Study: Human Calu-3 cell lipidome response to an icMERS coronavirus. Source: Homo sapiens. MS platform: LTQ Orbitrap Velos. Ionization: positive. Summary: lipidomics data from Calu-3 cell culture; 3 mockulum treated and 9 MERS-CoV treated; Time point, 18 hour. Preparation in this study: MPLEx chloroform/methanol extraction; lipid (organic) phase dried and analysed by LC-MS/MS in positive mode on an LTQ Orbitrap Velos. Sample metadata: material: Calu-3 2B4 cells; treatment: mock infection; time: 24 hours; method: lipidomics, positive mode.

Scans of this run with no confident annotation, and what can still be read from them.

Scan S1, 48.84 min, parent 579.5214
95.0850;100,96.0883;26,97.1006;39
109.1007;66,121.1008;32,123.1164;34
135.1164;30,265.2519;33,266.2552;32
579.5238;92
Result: Small ions: 135.1164 C10H15+, 123.1164 C9H15+, 121.1008 C9H13+, 109.1007 C8H13+, 97.1006 C7H13+, 95.0850 C7H11+. Formula candidates: C39H67N2O+, score 0.11. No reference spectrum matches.

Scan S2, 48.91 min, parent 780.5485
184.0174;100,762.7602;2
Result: Best ion formula, uncertain: C44H79NO8P+. This scan alone may not settle the call.

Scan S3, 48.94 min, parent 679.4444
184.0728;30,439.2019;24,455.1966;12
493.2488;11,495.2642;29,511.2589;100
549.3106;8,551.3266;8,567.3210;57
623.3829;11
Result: Best ion formula, uncertain: C42H64O5P+. Confidence 0.53.
Annotated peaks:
  623.3829: C38H56O5P+ (loss of C4H8)
  567.3210: C34H48O5P+
  551.3266: C34H48O4P+
  549.3106: C34H46O4P+
  511.2589: C30H40O5P+
  495.2642: C30H40O4P+
  493.2488: C30H38O4P+
  455.1966: C26H32O5P+
  439.2019: C26H32O4P+
Candidates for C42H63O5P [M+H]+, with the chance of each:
  0.14 CC(C)(C)c1ccc(OP(=O)(Oc2ccc(C(C)(C)C)cc2C(C)(C)C)Oc2ccc(C(C)(C)CO)cc2C(C)(C)C)c(C(C)(C)C)c1 (in silico)
  0.86 something else

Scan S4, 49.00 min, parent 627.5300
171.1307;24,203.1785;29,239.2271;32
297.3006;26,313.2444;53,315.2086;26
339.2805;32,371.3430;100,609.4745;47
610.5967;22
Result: Ion formula C41H71O4+; adduct and structure open. This scan alone may not settle the call. Much of the strong signal is not assigned to this ion.

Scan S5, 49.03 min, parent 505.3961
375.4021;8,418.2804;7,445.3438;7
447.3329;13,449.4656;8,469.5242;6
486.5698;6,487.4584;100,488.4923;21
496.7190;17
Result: Reads as siloxane background ion. This scan alone may not settle the call. Confidence 0.93.

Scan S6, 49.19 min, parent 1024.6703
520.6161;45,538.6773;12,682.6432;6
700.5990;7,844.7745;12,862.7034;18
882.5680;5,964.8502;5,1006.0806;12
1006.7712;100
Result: Best ion formula, uncertain: C52H98NO18+. This scan alone may not settle the call. Much of the strong signal is not assigned to this ion.

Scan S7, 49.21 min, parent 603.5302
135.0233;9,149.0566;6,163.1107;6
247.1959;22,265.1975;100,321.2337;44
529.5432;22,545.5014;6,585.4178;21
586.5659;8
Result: Best ion formula, uncertain: C39H71O4+.

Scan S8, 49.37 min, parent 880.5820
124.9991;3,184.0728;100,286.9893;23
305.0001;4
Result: Best ion formula, uncertain: C45H87NO13P+. Another ion of the same compound would help confirm this. Confidence 0.81.
Annotated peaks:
  184.0728: C5H15NO4P+

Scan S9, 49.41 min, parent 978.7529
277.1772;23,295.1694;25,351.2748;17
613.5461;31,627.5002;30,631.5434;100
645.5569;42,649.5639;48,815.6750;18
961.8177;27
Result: Best ion formula, uncertain: C57H104NO11+. This scan alone may not settle the call.

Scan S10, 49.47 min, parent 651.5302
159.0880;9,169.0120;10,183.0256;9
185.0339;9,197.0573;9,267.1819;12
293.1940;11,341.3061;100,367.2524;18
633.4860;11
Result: Ion formula C43H71O4+; adduct and structure open. This scan alone may not settle the call.

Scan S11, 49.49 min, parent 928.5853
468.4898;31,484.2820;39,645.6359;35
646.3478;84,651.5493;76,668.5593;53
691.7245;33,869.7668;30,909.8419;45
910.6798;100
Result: Best ion formula, uncertain: C49H87NO13P+.

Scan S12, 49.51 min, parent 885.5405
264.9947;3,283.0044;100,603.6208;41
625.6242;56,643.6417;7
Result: Likely formula C45H83O13P ([M+Na]+, ion C45H83NaO13P+). This scan alone may not settle the call. Confidence 0.73.

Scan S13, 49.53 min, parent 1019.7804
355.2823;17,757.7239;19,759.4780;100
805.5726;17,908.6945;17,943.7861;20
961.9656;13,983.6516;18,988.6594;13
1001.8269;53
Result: Best ion formula, uncertain: C59H107N2O11+. Another ion of the same compound would help confirm this.

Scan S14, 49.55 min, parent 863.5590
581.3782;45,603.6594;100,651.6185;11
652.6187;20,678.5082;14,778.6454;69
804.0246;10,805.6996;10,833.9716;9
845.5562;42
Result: Best ion formula, uncertain: C45H84O13P+. Another ion of the same compound would help confirm this.

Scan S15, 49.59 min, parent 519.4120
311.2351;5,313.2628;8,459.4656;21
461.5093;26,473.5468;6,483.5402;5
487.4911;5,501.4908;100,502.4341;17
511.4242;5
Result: Best ion formula, uncertain: C31H55N2O4+. This scan alone may not settle the call.

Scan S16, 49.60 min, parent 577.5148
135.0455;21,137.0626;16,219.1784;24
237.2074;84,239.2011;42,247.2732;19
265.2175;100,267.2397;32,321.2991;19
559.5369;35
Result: Best ion formula, uncertain: C37H69O4+.

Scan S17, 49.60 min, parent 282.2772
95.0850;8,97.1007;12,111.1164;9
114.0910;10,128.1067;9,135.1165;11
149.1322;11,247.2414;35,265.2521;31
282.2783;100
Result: A weak lead: FA 18:1 amide, C18H35NO, [M+H]+. Confidence 0.61.
Annotated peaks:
  282.2783: precursor
  265.2521: C18H33O+ (loss of NH3)
  247.2414: C18H31+ (loss of H2O + NH3)
  149.1322: C11H17+
  135.1165: C10H15+
  128.1067: C7H14NO+
  114.0910: C6H12NO+
  111.1164: C8H15+
  97.1007: C7H13+
  95.0850: C7H11+

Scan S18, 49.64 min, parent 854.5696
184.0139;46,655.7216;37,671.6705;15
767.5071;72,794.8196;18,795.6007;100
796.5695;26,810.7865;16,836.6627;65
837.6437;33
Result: Best ion formula, uncertain: C43H85NO13P+.

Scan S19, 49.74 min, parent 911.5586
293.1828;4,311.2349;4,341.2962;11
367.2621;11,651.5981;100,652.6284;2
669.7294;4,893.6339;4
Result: Likely formula C49H83O13P ([M+H]+, ion C49H84O13P+). This scan alone may not settle the call. Confidence 0.87.
Annotated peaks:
  367.2621: C25H35O2+

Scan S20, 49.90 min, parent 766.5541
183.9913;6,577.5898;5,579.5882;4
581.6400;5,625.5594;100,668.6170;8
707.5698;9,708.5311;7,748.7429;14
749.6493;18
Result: Best ion formula, uncertain: C40H81NO10P+. Confidence 0.74.
Annotated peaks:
  577.5898: C39H77O2+

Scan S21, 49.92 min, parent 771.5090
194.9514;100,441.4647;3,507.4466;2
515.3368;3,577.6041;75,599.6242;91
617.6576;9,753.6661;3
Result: Best ion formula, uncertain: C40H77NaO10P+. Another ion of the same compound would help confirm this. Much of the strong signal is not assigned to this ion.

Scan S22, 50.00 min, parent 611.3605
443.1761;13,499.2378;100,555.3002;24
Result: Best ion formula, uncertain: C40H52O3P+. Likely class: Benzene and substituted derivatives. Confidence 0.66.
Annotated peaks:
  555.3002: C36H44O3P+ (loss of C4H8)
  499.2378: C32H36O3P+
  443.1761: C28H28O3P+
Candidates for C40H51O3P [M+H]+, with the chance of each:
  0.10 CC(C)(C)c1ccc(OP(Oc2ccc(-c3ccccc3)cc2)Oc2ccc(C(C)(C)C)cc2C(C)(C)C)c(C(C)(C)C)c1 (in silico)
  0.90 something else

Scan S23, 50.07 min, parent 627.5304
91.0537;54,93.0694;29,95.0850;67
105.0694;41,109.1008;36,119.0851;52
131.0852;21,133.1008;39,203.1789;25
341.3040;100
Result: Best ion formula, uncertain: C41H71O4+.
Annotated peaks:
  341.3040: C21H41O3+
  203.1789: C15H23+
  133.1008: C10H13+
  131.0852: C10H11+
  119.0851: C9H11+
  109.1008: C8H13+
  105.0694: C8H9+
  95.0850: C7H11+
  93.0694: C7H9+
  91.0537: C7H7+

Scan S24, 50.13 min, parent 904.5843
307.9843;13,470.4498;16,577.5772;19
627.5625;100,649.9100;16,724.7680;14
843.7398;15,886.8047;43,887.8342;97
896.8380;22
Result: A weak lead: PI 38:4, C47H83O13P, [M+NH4]+.

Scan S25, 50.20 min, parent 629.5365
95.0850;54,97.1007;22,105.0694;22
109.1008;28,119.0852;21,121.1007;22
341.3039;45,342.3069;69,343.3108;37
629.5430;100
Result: Small ions: 121.1007 C9H13+, 119.0852 C9H11+, 109.1008 C8H13+, 105.0694 C8H9+, 97.1007 C7H13+, 95.0850 C7H11+. Formula: undetermined. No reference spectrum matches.

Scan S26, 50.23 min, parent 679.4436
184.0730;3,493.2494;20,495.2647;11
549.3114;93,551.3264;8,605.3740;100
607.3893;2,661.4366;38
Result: Mass differences fit H2O to 661.4366. Formula candidates: C42H64O5P+, score 0.44; C32H63N4O11+, score 0.15. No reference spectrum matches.

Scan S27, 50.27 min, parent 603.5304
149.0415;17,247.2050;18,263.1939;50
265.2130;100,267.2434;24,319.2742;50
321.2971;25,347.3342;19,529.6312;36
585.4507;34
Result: Best ion formula, uncertain: C39H71O4+.

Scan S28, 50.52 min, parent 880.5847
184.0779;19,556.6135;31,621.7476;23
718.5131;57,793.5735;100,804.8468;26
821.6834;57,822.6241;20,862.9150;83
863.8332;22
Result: Best ion formula, uncertain: C45H87NO13P+. This scan alone may not settle the call.

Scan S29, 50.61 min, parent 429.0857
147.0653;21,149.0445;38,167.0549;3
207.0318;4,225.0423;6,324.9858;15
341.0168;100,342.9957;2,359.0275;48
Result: Reads as siloxane background ion. Confidence 0.95.

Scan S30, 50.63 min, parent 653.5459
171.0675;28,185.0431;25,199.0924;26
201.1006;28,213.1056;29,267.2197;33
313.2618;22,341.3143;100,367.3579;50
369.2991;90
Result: Ion formula C43H73O4+; adduct and structure open. This scan alone may not settle the call. Much of the strong signal is not assigned to this ion.

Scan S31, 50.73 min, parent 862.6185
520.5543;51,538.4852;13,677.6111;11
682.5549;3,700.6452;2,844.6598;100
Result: Ion formula C46H88NO13+; adduct and structure open. This scan alone may not settle the call. Much of the strong signal is not assigned to this ion.

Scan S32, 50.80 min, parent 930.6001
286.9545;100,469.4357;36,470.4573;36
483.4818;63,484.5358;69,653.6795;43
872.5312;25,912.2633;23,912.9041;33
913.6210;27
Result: Best ion formula, uncertain: C49H89NO13P+.

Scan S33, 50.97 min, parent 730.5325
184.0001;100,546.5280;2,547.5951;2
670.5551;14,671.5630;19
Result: Best ion formula, uncertain: C40H77NO8P+. This scan alone may not settle the call. Confidence 0.71.
Annotated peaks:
  184.0001: C3H7NO6P+

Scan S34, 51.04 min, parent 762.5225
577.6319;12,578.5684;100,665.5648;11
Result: Best ion formula, uncertain: C40H77NO10P+.
